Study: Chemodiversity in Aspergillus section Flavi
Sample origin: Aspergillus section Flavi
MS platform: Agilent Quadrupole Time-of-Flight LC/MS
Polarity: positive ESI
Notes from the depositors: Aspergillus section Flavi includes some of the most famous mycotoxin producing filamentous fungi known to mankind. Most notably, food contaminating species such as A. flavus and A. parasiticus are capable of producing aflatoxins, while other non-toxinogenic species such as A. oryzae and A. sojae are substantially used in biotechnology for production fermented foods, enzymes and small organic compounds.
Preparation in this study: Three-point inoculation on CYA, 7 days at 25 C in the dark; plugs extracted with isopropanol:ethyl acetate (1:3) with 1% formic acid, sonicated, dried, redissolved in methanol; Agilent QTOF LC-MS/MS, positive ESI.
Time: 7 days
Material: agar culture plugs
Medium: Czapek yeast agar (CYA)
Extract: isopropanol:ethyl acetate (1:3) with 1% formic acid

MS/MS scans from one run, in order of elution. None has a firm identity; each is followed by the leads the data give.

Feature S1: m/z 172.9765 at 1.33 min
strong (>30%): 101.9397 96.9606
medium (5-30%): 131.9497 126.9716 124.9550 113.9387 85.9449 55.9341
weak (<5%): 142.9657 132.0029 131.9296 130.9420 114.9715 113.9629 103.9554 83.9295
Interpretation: Likely inorganic or metal-containing ion. (p = 0.80)

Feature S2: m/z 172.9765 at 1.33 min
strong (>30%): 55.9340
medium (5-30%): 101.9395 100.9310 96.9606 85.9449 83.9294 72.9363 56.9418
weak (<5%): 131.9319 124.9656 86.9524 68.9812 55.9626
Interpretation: Likely inorganic or metal-containing ion. (p = 0.80)

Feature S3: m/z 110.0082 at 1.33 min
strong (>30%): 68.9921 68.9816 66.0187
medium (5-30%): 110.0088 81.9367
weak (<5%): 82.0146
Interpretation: Precursor loses CO2 to 66.0187. Ion formula probably CH4NO5+. Some main peaks are unassigned, so the spectrum may be mixed.

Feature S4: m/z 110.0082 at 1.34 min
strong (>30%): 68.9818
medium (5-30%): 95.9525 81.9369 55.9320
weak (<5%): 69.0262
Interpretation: Ion formula probably CH4NO5+. A better scan would help confirm this. Some main peaks are unassigned, so the spectrum may be mixed.

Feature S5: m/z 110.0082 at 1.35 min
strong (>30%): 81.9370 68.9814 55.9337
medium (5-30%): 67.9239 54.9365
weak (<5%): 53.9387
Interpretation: Likely inorganic or metal-containing ion. (p = 0.80)

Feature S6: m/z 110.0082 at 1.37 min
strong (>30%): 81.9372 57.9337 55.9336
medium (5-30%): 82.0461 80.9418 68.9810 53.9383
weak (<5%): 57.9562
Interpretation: Likely inorganic or metal-containing ion. (p = 0.80)

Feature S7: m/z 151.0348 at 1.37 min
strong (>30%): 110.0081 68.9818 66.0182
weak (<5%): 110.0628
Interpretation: Ion formula probably C3H7N2O5+. This ion alone may not settle the call. (p = 0.71)

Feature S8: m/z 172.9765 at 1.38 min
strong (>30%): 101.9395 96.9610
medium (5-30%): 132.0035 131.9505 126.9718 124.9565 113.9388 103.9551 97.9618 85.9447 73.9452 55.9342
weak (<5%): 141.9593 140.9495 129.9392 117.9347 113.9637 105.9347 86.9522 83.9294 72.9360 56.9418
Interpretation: Likely inorganic or metal-containing ion. (p = 0.80)

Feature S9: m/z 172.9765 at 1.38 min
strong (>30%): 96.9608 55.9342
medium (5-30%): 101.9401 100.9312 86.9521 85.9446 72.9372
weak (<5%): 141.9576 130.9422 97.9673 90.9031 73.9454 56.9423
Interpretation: Likely inorganic or metal-containing ion. (p = 0.80)

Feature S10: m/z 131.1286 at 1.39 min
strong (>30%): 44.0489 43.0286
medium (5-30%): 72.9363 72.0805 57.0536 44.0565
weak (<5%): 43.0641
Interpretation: Tentatively Agmatine, N=C(N)NCCCCN (C5H14N4, [M+H]+). Class: Organonitrogen compounds. (p = 0.52).
Chance of each structure for C5H14N4 [M+H]+: 0.52 Agmatine, N=C(N)NCCCCN; 0.03 4-(Aminobutyl)guanidine, CCCC(N)NC(=N)N; 0.45 something else

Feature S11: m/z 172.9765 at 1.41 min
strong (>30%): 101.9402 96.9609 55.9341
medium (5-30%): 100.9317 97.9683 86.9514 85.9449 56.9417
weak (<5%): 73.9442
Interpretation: Likely inorganic or metal-containing ion. (p = 0.80)

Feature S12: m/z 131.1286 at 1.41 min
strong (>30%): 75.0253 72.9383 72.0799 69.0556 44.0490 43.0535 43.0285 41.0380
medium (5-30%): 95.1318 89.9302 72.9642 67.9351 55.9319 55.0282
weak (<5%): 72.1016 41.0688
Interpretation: [M+H]+ of C5H14N4; a weak lead is Agmatine, N=C(N)NCCCCN or something close to it. Class: Organonitrogen compounds. (p = 0.55).
Chance of each structure for C5H14N4 [M+H]+: 0.33 Agmatine, N=C(N)NCCCCN; 0.67 something else

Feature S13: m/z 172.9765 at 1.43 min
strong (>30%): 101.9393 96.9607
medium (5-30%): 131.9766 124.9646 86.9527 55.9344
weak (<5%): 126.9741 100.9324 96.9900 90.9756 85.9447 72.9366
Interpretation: Likely inorganic or metal-containing ion. (p = 0.80)

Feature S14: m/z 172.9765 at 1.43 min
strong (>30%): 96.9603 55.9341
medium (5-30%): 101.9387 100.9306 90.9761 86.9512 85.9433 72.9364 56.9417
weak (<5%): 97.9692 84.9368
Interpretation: Likely inorganic or metal-containing ion. (p = 0.80)

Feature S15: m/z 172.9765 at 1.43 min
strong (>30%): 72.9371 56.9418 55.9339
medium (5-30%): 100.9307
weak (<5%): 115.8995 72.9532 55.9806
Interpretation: Likely inorganic or metal-containing ion. (p = 0.80)

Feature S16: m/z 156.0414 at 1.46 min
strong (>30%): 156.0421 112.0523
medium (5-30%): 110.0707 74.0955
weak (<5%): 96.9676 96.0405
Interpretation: Precursor loses CO2 to 112.0523. Ion formula C3H11NO4P+; adduct and structure open. A better scan would help confirm this. (p = 0.91)

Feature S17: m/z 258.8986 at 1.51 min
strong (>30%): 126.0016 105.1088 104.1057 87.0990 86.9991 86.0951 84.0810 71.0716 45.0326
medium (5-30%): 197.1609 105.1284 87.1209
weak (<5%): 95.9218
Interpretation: Probably not a sample metabolite as such: salt cluster ion, C3H3O6Na2K2+. A better scan would help confirm this. (p = 0.95)

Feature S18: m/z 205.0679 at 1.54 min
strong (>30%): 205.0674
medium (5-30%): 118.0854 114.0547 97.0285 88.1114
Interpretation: Ion formula probably C6H14NaO6+. A better scan would help confirm this.

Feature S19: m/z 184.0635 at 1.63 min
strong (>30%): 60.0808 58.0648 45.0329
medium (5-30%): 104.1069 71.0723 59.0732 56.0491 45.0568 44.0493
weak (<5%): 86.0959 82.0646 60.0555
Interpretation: Precursor loses SO3 to 104.1069. Fragment formulas: 104.1069 C5H14NO+, 60.0808 C3H10N+, 58.0648 C3H8N+, 56.0491 C3H6N+, 45.0329 C2H5O+, 44.0493 C2H6N+. [M]+ of C5H14NO4S, probably choline sulfate, C[N+](C)(C)CCOS(=O)(=O)[O-]. (p = 0.83).
Chance of each structure for C5H13NO4S [M]+: 0.83 choline sulfate, C[N+](C)(C)CCOS(=O)(=O)[O-]; 0.17 something else
